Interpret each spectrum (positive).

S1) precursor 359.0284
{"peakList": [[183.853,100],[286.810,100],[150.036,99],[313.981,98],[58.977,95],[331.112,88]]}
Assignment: Reads as inorganic or metal-containing ion. The spectrum may be mixed. Eluted at 25.2 min. Energy setting: 23.

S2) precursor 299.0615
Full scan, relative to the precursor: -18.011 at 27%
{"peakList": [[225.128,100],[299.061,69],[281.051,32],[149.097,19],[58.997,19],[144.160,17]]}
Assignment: Best ion formula, uncertain: C20H12OP+. Possibly formed in the source. Eluted at 26.6 min. Energy setting: 23.

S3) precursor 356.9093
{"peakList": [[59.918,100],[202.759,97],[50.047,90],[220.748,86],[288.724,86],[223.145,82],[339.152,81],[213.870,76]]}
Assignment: Reads as inorganic or metal-containing ion. Eluted at 23.0 min. Energy setting: 23.

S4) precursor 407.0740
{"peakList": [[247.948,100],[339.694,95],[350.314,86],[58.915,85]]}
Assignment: Reads as inorganic or metal-containing ion. Eluted at 23.5 min. Energy setting: 23.

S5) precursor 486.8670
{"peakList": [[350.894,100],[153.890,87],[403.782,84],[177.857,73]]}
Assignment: Reads as inorganic or metal-containing ion. Eluted at 26.0 min. Energy setting: 23.

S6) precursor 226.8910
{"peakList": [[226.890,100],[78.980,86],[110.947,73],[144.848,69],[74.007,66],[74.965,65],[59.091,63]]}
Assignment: Reads as inorganic or metal-containing ion. Eluted at 22.7 min. Energy setting: 23.

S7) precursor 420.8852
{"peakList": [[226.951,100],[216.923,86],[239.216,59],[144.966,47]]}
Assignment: Reads as inorganic or metal-containing ion. The spectrum may be mixed. Eluted at 22.0 min. Energy setting: 23.

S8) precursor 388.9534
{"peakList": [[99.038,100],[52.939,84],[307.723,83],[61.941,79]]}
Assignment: Reads as inorganic or metal-containing ion. Eluted at 25.7 min. Energy setting: 23.

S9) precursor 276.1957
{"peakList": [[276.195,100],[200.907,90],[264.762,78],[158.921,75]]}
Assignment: Best ion formula, uncertain: C17H26NO2+. Much of the strong signal is not assigned to this ion. Eluted at 23.3 min. Energy setting: 23.

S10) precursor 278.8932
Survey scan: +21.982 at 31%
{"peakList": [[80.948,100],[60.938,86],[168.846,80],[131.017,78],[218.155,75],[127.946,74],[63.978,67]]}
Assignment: Reads as inorganic or metal-containing ion. Eluted at 24.2 min. Energy setting: 23.

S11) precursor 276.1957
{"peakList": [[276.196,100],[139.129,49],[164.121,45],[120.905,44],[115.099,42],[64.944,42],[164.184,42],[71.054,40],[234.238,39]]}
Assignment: Ion formula C17H26NO2+; adduct and structure open. This scan alone may not settle the call. Much of the strong signal is not assigned to this ion. Eluted at 25.7 min. Energy setting: 23.

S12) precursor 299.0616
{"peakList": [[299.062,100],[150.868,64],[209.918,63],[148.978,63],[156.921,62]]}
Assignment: Reads as inorganic or metal-containing ion. Eluted at 26.0 min. Energy setting: 23.

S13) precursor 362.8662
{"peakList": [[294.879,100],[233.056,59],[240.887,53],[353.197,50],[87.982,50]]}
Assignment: Reads as inorganic or metal-containing ion. The spectrum may be mixed. Eluted at 22.4 min. Energy setting: 23.

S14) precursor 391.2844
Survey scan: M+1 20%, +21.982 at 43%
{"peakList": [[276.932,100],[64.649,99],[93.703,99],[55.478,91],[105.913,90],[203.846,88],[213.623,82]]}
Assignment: Best ion formula, uncertain: C24H39O4+. Much of the strong signal is not assigned to this ion. Eluted at 23.9 min. Energy setting: 23.

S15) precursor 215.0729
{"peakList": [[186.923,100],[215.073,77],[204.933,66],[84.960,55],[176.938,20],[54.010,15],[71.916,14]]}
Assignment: Reads as inorganic or metal-containing ion. This scan alone may not settle the call. The spectrum may be mixed. Eluted at 23.9 min. Energy setting: 23.

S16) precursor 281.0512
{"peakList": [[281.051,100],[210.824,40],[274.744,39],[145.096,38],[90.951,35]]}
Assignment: Reads as inorganic or metal-containing ion. Eluted at 24.1 min. Energy setting: 23.

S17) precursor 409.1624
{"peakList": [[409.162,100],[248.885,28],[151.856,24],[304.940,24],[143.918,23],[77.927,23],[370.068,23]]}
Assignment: Best ion formula, uncertain: C22H26NaO6+. This ion alone may not settle the call. Much of the strong signal is not assigned to this ion. The spectrum may be mixed. Eluted at 24.2 min. Energy setting: 23.

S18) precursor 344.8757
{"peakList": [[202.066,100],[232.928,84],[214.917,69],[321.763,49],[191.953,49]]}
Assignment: Reads as inorganic or metal-containing ion. Eluted at 23.6 min. Energy setting: 23.

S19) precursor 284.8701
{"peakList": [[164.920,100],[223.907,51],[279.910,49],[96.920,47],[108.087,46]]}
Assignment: Reads as inorganic or metal-containing ion. The spectrum may be mixed. Eluted at 22.4 min. Energy setting: 23.

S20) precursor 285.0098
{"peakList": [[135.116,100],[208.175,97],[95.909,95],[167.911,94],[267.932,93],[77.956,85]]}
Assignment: Reads as inorganic or metal-containing ion. Eluted at 25.6 min. Energy setting: 23.

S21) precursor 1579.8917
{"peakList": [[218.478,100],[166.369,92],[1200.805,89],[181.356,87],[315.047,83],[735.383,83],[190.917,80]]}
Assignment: Best ion formula, uncertain: C84H132NaO26+. Much of the strong signal is not assigned to this ion. Eluted at 25.2 min. Energy setting: 23.

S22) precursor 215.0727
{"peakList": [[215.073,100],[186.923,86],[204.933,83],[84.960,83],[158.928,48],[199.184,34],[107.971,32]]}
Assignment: Reads as inorganic or metal-containing ion. The spectrum may be mixed. Eluted at 25.3 min. Energy setting: 23.

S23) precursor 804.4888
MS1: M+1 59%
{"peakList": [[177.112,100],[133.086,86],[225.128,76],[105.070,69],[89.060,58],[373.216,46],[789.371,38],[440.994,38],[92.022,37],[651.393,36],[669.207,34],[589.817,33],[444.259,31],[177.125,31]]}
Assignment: Best ion formula, uncertain: C44H70NO12+. Eluted at 26.7 min. Energy setting: 23.
Peak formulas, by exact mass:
444.259 C22H38NO8+
373.216 C26H29O2+
225.128 C16H17O+
105.070 C8H9+

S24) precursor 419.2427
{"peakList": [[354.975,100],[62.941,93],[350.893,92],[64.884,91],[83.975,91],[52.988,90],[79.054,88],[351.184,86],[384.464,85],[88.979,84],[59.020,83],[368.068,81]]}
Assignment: Best ion formula, uncertain: C24H35O6+. This ion alone may not settle the call. Much of the strong signal is not assigned to this ion. The spectrum may be mixed. Eluted at 25.7 min. Energy setting: 23.

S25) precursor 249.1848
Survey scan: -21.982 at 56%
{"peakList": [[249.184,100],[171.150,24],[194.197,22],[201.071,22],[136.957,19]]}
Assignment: Best ion formula, uncertain: C16H25O2+. Eluted at 26.3 min. Energy setting: 23.

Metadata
Species: Homo sapiens
Mass spectrometer: Thermo Orbitrap Exploris 240
Sample metadata: treatment: mock infection; time: 24 hours post infection; material: cultured fibroblast cells; strain: HFF-hTERT fibroblasts; chromatography: Reversed phase; Phenomenex Kinetex C18 (100 x 2.1mm,2.6um)
Title: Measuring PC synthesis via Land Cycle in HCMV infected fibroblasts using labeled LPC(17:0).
